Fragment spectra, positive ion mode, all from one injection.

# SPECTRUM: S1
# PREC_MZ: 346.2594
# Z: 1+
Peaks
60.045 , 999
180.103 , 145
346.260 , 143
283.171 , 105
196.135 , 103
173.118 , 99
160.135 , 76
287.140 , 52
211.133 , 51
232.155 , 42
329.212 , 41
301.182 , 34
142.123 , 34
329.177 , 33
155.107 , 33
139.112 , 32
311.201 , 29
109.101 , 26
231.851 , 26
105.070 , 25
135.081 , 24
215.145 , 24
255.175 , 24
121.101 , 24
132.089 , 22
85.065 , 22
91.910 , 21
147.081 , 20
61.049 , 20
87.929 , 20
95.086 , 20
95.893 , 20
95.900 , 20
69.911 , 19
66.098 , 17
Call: Ion formula probably C18H36NO5+. This scan alone may not settle the call. tR 3.7 min.
Fragment ions: 346.260 precursor; 232.155 C11H22NO4+; 180.103 C10H14NO2+; 173.118 C9H17O3+; 60.045 C2H6NO+

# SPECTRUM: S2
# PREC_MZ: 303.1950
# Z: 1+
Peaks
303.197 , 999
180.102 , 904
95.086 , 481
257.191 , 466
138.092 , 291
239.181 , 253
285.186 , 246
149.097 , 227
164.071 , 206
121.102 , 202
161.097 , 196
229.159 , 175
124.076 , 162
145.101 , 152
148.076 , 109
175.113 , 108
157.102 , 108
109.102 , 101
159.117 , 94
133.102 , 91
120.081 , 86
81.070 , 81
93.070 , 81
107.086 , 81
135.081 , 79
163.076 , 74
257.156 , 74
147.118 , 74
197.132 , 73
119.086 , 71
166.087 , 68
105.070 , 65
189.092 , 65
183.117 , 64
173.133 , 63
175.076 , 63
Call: The ion is C19H27O3+. This scan alone may not settle the call. tR 3.8 min.
Fragment ions: 303.197 precursor; 285.186 C19H25O2+ (loss of H2O); 257.191 C18H25O+ (loss of CH2O2); 229.159 C16H21O+ (loss of C3H6O2); 197.132 C15H17+; 183.117 C14H15+; 175.113 C12H15O+; 175.076 C11H11O2+; 173.133 C13H17+; 163.076 C10H11O2+; 161.097 C11H13O+; 159.117 C12H15+; 157.102 C12H13+; 149.097 C10H13O+; 147.118 C11H15+; 145.101 C11H13+; 135.081 C9H11O+; 133.102 C10H13+; 121.102 C9H13+; 119.086 C9H11+; 109.102 C8H13+; 107.086 C8H11+; 105.070 C8H9+; 95.086 C7H11+; 93.070 C7H9+; 81.070 C6H9+

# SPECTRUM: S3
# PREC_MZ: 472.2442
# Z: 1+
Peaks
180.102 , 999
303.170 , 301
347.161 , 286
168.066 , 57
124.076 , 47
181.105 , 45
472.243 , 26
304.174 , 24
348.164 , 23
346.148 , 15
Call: The ion is C25H34N3O6+. This scan alone may not settle the call. tR 3.8 min.
Fragment ions: 472.243 precursor; 347.161 C18H23N2O5+; 303.170 C17H23N2O3+; 180.102 C10H14NO2+; 168.066 C8H10NO3+; 124.076 C7H10NO+

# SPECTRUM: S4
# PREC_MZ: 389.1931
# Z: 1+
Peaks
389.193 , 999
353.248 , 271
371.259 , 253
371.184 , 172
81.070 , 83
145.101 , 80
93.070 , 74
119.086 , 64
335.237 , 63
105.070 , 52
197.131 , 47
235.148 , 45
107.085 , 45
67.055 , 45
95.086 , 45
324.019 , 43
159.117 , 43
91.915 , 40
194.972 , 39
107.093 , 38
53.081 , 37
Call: C20H30NaO6+; most likely C20H30O6 as [M+Na]+. No structure assigned. tR 3.8 min.
Fragment ions: 389.193 precursor; 371.184 C20H28NaO5+ (loss of H2O); 235.148 C18H19+; 159.117 C12H15+; 145.101 C11H13+; 119.086 C9H11+; 107.085 C8H11+; 105.070 C8H9+; 95.086 C7H11+; 93.070 C7H9+; 81.070 C6H9+; 67.055 C5H7+

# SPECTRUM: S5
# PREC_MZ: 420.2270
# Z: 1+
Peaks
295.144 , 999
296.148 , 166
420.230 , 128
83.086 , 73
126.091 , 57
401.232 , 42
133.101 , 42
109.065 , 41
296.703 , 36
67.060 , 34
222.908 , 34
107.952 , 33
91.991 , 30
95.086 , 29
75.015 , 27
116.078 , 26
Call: Ion formula probably C25H30N3O3+. tR 3.8 min.
Fragment ions: 420.230 precursor; 295.144 C18H19N2O2+; 133.101 C10H13+; 126.091 C7H12NO+; 109.065 C7H9O+; 83.086 C6H11+

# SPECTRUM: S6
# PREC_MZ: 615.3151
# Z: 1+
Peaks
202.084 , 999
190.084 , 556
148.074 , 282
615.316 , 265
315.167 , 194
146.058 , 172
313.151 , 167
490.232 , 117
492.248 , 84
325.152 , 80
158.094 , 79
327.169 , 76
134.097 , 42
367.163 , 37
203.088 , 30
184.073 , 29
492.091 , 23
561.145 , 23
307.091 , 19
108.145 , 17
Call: [M+Na]+ of C33H44N4O6; best candidate, uncertain: Urobilinogen, CCC1=C(C)C(Cc2[nH]c(Cc3[nH]c(CC4NC(=O)C(C)=C4CC)c(C)c3CCC(=O)O)c(CCC(=O)O)c2C)NC1=O. Likely class: Tetrapyrroles and derivatives. tR 3.8 min.
Fragment ions: 615.316 precursor; 492.248 C26H35N3NaO5+; 490.232 C26H33N3NaO5+; 327.169 C17H24N2NaO3+; 313.151 C13H21N4O5+; 202.084 C10H13NNaO2+; 190.084 C9H13NNaO2+; 158.094 C9H13NNa+; 148.074 C7H11NNaO+; 146.058 C7H9NNaO+; 134.097 C9H12N+
Structure candidates for C33H44N4O6 [M+Na]+, most likely first: 0.68 Urobilinogen, CCC1=C(C)C(Cc2[nH]c(Cc3[nH]c(CC4NC(=O)C(C)=C4CC)c(C)c3CCC(=O)O)c(CCC(=O)O)c2C)NC1=O; 0.08 CCC1=C(C)C(Cc2[nH]c(Cc3[nH]c(CC4NC(=O)C(CC)=C4C)c(C)c3CCC(=O)O)c(CCC(=O)O)c2C)NC1=O; 0.24 something else

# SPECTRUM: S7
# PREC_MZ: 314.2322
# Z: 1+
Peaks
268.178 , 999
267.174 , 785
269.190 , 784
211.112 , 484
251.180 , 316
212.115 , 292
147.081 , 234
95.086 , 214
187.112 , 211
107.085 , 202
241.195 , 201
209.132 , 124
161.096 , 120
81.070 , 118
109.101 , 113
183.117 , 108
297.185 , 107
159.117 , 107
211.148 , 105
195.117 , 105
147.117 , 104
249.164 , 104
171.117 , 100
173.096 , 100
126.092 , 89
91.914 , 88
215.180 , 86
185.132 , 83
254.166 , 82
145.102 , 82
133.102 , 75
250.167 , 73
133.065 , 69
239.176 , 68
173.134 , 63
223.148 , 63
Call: The ion is C17H32NO4+. This scan alone may not settle the call. Much of the strong signal is not assigned to this ion. tR 3.8 min.

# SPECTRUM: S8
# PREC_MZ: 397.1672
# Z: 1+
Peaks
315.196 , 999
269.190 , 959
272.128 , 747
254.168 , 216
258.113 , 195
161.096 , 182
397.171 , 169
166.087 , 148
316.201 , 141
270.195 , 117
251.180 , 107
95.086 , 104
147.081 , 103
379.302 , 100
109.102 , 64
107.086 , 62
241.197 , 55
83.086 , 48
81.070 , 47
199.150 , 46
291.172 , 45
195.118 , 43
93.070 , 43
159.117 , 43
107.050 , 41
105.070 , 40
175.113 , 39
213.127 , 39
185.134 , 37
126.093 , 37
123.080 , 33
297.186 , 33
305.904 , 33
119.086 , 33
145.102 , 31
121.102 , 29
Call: Fragments with one fitting formula: 166.087 C9H12NO2+, 109.102 C8H13+, 107.086 C8H11+, 95.086 C7H11+. No confident formula. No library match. tR 3.9 min.

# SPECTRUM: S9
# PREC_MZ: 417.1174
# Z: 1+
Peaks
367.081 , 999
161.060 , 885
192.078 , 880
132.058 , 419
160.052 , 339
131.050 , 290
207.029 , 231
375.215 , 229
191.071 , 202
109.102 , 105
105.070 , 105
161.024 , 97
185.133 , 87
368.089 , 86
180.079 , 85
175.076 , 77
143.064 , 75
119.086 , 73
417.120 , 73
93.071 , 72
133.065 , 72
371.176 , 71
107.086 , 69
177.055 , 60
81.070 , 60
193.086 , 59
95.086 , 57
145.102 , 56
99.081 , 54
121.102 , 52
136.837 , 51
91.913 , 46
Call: Tentatively Cleomiscosin C, COc1cc(C2Oc3c(OC)cc4ccc(=O)oc4c3OC2CO)cc(OC)c1O or a related isomer (C21H20O9, [M+H]+). Likely class: Coumarinolignans. tR 3.9 min.
Fragment ions: 417.120 precursor; 367.081 C20H15O7+ (loss of CH6O2); 207.029 C10H7O5+; 193.086 C11H13O3+; 192.078 C11H12O3+•; 191.071 C11H11O3+; 185.133 C14H17+; 177.055 C10H9O3+; 175.076 C11H11O2+; 161.060 C10H9O2+; 161.024 C9H5O3+; 160.052 C10H8O2+•; 145.102 C11H13+; 133.065 C9H9O+; 132.058 C9H8O+•; 131.050 C9H7O+; 121.102 C9H13+; 119.086 C9H11+; 109.102 C8H13+; 107.086 C8H11+; 105.070 C8H9+; 99.081 C6H11O+; 95.086 C7H11+; 93.071 C7H9+; 81.070 C6H9+
Structure candidates for C21H20O9 [M+H]+, most likely first: 0.23 Cleomiscosin C, COc1cc(C2Oc3c(OC)cc4ccc(=O)oc4c3OC2CO)cc(OC)c1O; 0.10 Clemiscosin D, COc1cc(C2Oc3c(c(OC)cc4ccc(=O)oc34)OC2CO)cc(OC)c1O; 0.04 Aleuritin, COc1cc(C2Oc3c(OC)cc4oc(=O)ccc4c3OC2CO)cc(OC)c1O; 0.63 something else

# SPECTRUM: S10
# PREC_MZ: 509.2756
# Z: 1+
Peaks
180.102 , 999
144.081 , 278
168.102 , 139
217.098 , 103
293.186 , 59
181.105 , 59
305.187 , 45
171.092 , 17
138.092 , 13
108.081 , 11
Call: Fragments with one fitting formula: 144.081 C10H10N+. Tentative formulas, best first: C28H37N4O5+ (93% of fragment height). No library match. tR 3.9 min.

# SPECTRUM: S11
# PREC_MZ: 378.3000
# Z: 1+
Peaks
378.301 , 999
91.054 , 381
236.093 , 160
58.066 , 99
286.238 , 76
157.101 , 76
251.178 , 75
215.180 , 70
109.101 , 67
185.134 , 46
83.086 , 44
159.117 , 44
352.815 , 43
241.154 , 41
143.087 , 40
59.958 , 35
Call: Ion formula probably C23H40NO3+. tR 3.9 min.
Fragment ions: 378.301 precursor; 286.238 C16H32NO3+ (loss of C7H8); 215.180 C16H23+; 159.117 C12H15+; 157.101 C12H13+; 143.087 C11H11+; 109.101 C8H13+; 91.054 C7H7+; 83.086 C6H11+; 58.066 C3H8N+

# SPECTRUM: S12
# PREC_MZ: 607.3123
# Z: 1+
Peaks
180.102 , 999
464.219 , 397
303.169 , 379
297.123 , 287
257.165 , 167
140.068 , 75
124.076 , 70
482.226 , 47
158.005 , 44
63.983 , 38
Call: Ion formula probably C33H43N4O7+. tR 3.9 min.
Fragment ions: 464.219 C26H30N3O5+; 297.123 C17H17N2O3+; 257.165 C16H21N2O+; 180.102 C10H14NO2+; 124.076 C7H10NO+

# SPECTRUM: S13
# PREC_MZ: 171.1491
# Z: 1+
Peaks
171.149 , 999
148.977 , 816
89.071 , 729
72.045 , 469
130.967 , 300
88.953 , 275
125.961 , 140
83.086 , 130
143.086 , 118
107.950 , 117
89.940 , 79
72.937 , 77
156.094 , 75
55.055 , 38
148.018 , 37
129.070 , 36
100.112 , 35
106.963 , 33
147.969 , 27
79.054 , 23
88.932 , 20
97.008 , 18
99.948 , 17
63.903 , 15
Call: Ion formula probably C9H19N2O+. tR 3.9 min.

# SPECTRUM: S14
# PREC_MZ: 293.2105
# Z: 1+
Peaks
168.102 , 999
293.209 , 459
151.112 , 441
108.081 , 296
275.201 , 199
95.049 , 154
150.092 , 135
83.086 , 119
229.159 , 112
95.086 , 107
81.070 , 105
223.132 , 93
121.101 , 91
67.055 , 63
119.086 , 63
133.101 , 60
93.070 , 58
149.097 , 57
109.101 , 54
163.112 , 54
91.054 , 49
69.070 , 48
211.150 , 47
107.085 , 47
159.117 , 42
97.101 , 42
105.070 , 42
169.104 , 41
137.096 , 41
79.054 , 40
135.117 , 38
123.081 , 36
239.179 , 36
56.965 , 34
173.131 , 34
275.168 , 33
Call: The ion is C18H29O3+. tR 3.9 min.

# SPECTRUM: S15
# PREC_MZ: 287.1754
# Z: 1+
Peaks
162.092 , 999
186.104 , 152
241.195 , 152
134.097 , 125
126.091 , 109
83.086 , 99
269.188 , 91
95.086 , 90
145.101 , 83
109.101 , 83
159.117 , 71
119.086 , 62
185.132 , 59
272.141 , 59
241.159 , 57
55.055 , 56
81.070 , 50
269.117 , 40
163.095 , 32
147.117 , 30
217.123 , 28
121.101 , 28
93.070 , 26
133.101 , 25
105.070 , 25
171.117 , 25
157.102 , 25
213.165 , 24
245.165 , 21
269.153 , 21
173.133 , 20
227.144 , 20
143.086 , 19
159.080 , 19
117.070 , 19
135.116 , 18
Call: Ion formula probably C17H23N2O2+. This ion alone may not settle the call. tR 4.0 min.
Fragment ions: 186.104 C13H14O+•; 185.132 C14H17+; 162.092 C10H12NO+; 159.117 C12H15+; 145.101 C11H13+; 134.097 C9H12N+; 126.091 C7H12NO+; 119.086 C9H11+; 109.101 C8H13+; 95.086 C7H11+; 83.086 C6H11+; 81.070 C6H9+; 55.055 C4H7+

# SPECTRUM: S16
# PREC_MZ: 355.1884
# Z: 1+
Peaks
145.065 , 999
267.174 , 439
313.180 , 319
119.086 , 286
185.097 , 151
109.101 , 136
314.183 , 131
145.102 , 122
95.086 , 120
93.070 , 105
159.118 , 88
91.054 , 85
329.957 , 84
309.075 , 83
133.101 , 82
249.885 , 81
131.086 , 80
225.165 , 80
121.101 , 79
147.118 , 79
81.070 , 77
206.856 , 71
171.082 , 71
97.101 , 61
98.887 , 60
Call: Ion formula probably C20H28NaO4+. tR 4.0 min.
Fragment ions: 313.180 C20H25O3+ (loss of H3NaO); 267.174 C19H23O+ (loss of CH5NaO3); 185.097 C13H13O+; 171.082 C12H11O+; 159.118 C12H15+; 147.118 C11H15+; 145.102 C11H13+; 145.065 C10H9O+; 133.101 C10H13+; 131.086 C10H11+; 121.101 C9H13+; 119.086 C9H11+; 109.101 C8H13+; 97.101 C7H13+; 95.086 C7H11+; 93.070 C7H9+; 91.054 C7H7+; 81.070 C6H9+

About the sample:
Organism or sample type: Rattus norvegicus
Instrument: Q Exactive
Preparation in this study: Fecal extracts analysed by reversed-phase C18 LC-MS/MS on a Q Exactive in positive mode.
Sample metadata: setting: chronic disruption of rhythms; material: feces; treatment: control diet
Study: ONR Primary - Rat - fecal
